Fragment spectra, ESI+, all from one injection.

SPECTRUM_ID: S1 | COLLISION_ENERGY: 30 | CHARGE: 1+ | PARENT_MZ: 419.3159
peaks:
56.9750; 11
57.0708; 46 (C4H9+)
71.0865; 89 (C5H11+)
79.9928; 13
85.1020; 52 (C6H13+)
109.8965; 17
114.8932; 33
149.0240; 100 (C8H5O3+)
END
Likely formula C26H42O4 ([M+H]+, ion C26H43O4+). Likely class: Benzene and substituted derivatives. RT = 2496 s.
Structure candidates for C26H42O4 [M+H]+, most likely first: 30% Diisononyl phthalate, CC(C)CCCCCCOC(=O)c1ccccc1C(=O)OCCCCCCC(C)C | 5% Bis(3,5,5-trimethylhexyl) phthalate, CC(CCOC(=O)c1ccccc1C(=O)OCCC(C)CC(C)(C)C)CC(C)(C)C | 3% bis(2,4-dimethylheptyl) benzene-1,2-dicarboxylate, CCCC(C)CC(C)COC(=O)c1ccccc1C(=O)OCC(C)CC(C)CCC | 62% other

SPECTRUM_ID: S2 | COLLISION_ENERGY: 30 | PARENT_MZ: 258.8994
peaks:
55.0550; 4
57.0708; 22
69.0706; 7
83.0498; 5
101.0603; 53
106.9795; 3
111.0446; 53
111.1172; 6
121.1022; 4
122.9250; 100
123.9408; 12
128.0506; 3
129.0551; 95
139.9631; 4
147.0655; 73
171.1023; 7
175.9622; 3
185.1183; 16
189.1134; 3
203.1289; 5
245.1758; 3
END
No annotation. The spectrum may be mixed. RT = 2499 s

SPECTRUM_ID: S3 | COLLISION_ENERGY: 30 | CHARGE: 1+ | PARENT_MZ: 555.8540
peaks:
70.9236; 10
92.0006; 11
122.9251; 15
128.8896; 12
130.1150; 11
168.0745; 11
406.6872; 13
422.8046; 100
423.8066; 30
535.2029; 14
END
Likely inorganic or metal-containing ion. RT = 2500 s

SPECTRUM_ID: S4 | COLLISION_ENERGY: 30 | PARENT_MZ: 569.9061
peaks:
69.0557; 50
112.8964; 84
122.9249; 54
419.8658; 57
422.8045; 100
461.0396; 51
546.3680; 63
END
Likely inorganic or metal-containing ion. RT = 2500 s

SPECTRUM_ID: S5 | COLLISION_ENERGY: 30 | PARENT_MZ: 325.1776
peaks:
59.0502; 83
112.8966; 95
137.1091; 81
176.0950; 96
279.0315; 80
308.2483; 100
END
Ion formula C16H30KO4+; adduct and structure open. This ion alone may not settle the call. Some main peaks are unassigned, so the spectrum may be mixed. RT = 2501 s

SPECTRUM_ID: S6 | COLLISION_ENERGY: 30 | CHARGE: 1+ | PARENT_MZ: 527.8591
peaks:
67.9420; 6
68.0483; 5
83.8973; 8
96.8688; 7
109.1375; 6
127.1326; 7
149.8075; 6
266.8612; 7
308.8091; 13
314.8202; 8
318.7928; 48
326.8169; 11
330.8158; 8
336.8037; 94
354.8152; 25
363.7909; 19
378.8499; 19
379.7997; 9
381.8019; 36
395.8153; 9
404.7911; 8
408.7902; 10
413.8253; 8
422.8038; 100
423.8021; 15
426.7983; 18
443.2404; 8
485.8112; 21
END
Likely inorganic or metal-containing ion. RT = 2501 s

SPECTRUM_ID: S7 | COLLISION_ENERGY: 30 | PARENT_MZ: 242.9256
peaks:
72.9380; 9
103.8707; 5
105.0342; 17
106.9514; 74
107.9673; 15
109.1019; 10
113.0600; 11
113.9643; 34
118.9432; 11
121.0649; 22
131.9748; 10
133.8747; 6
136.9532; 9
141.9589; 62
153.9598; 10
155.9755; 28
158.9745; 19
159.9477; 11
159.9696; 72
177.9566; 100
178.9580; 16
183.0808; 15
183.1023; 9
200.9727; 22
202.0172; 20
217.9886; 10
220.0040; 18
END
Likely inorganic or metal-containing ion. RT = 2504 s

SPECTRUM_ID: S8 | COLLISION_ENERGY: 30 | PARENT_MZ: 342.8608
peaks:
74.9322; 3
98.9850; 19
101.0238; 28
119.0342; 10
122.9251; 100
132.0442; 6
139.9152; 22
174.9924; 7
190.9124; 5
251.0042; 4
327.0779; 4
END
No annotation. RT = 2504 s

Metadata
Species named by the depositors: Reticulitermes speratus
Instrument: Q Exactive
Sample metadata: organism: Reticulitermes speratus; tissue: Queen food; isolate: QF_MT548
Repository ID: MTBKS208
